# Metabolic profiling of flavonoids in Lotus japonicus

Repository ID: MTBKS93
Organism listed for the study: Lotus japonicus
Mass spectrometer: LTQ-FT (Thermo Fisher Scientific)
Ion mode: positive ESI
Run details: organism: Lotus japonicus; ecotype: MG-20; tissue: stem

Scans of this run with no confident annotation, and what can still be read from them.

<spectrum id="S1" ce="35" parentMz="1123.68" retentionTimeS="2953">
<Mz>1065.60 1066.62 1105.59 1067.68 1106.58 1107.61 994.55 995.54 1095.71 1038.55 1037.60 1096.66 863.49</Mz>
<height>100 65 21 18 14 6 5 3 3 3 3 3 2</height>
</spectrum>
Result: Best ion formula, uncertain: C60H92N8NaO11+. This spectrum alone may not be enough to confirm it.

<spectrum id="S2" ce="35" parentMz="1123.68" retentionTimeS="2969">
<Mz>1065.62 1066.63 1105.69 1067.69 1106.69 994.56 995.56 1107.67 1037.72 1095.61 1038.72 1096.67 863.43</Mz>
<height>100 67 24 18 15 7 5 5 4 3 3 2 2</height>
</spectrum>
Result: Best ion formula, uncertain: C60H92N8NaO11+. This spectrum alone may not be enough to confirm it.

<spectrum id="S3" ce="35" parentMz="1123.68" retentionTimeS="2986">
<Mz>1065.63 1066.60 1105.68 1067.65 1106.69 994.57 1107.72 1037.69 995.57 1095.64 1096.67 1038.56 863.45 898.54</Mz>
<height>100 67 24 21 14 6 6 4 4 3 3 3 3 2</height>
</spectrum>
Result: Best ion formula, uncertain: C60H92N8NaO11+. This spectrum alone may not be enough to confirm it.
